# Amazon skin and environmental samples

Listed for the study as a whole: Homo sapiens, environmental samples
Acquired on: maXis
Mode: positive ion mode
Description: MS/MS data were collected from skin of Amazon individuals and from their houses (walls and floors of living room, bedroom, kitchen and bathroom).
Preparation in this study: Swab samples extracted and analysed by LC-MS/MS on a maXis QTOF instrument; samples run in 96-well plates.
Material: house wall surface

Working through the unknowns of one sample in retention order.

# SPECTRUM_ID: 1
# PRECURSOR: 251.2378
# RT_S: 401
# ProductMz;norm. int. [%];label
95.086;9;C7H11+
97.101;2;C7H13+
109.102;6;C8H13+
121.102;3;C9H13+
123.120;3;
135.117;2;C10H15+
141.128;6;C9H17O+
153.126;6;
169.160;47;C11H21O+ loss of C6H10
170.161;3;
233.225;4;
251.238;100;C17H31O+ (precursor)
Result: Likely formula C17H30O ([M+H]+, ion C17H31O+). (p = 0.82).
Candidates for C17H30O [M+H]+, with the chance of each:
- CCCCCCCCC(=O)C=CC1CCCCC1 (in silico) (15%)
- 1,5-dicyclohexylpentan-3-one, O=C(CCC1CCCCC1)CCC1CCCCC1 (3%)
- something else (82%)

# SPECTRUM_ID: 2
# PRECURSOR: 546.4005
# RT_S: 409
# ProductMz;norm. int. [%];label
89.061;12;
103.039;6;C4H7O3+
121.066;14;
131.072;6;
133.066;5;
133.086;35;
147.083;8;
163.113;5;C11H15O+
165.091;18;C10H13O2+
167.108;5;
177.114;10;
188.106;5;C12H14NO+
189.131;5;
207.137;5;
221.135;11;
235.122;7;
243.157;7;
247.208;28;
248.207;8;
271.152;5;
273.218;7;
291.230;25;C19H31O2+
292.234;10;
335.258;9;
359.205;8;C18H31O7+
399.319;6;
403.231;13;C20H35O8+
418.223;5;
465.380;5;C25H53O7+ loss of C4H3NO
485.344;8;
486.343;8;C26H48NO7+ loss of C3H8O
529.376;66;C29H53O8+ loss of NH3
530.375;21;
531.380;8;
532.375;7;
546.400;100;C29H56NO8+ (precursor)
Result: Likely formula C29H52O8 ([M+NH4]+, ion C29H56NO8+). A better scan would help confirm this. (p = 0.91).
Candidates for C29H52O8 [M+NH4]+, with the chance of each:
- CCCCCCCCCc1ccc(OCCOCCOCCOCCOCCOCCOCCO)cc1 (38%)
- CCCCCCCCCc1ccccc1OCCOCCOCCOCCOCCOCCOCCO (7%)
- CCCCCCC(C)(C)c1ccc(OCCOCCOCCOCCOCCOCCOCCO)cc1 (6%)
- something else (49%)

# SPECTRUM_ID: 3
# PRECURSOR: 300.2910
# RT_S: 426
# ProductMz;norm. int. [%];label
85.100;1;C6H13+
91.054;1;C7H7+
95.085;3;C7H11+
97.101;4;C7H13+
107.088;1;
109.101;1;C8H13+
111.079;1;
111.116;2;C8H15+
113.129;1;
119.089;1;
123.117;1;C9H15+
125.132;2;C9H17+
133.102;1;C10H13+
135.119;1;
137.130;1;
143.102;1;
148.119;1;
149.131;1;
155.141;1;
165.166;1;
169.160;1;C11H21O+
173.121;1;
193.158;1;
221.226;1;C16H29+ loss of C2H9NO2
235.241;1;C17H31+ loss of CH7NO2
239.237;4;C16H31O+ loss of C2H7NO
245.227;2;
246.236;1;
263.237;3;
264.246;1;
265.250;1;
281.248;3;
282.279;8;C18H36NO+ loss of H2O
283.264;15;C18H35O2+ loss of NH3
284.269;2;
300.292;100;C18H38NO2+ (precursor)
Result: Likely formula C18H37NO2 ([M+H]+, ion C18H38NO2+). (p = 1.00).
Candidates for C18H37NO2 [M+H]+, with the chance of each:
- Palmitoylethanolamide, CCCCCCCCCCCCCCCC(=O)NCCO (30%)
- 2-aminoethyl hexadecanoate, CCCCCCCCCCCCCCCC(=O)OCCN (3%)
- something else (67%)

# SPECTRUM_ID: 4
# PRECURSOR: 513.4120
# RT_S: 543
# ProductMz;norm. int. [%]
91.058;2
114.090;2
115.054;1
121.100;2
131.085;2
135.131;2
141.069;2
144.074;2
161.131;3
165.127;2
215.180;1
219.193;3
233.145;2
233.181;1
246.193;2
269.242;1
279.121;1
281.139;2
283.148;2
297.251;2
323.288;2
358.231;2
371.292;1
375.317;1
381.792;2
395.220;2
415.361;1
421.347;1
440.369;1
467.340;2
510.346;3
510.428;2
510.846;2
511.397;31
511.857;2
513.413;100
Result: Tentative composition C28H58NaO6+. This ion alone may not settle the call.

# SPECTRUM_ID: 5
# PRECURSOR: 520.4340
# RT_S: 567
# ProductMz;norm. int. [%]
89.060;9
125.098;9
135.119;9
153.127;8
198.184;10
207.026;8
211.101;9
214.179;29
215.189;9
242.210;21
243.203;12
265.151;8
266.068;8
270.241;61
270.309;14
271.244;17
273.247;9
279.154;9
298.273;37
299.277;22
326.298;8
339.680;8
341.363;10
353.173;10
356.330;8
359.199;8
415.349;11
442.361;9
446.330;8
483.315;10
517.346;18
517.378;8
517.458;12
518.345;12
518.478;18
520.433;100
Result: Tentative composition C30H59NNaO4+. This ion alone may not settle the call.

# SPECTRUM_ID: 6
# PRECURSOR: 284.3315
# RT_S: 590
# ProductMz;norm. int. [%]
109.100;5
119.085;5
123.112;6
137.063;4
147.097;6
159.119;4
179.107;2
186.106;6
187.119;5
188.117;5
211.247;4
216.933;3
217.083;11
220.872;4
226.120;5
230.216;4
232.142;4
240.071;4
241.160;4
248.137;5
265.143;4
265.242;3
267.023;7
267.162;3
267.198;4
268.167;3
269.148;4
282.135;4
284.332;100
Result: Tentative composition C19H42N+.
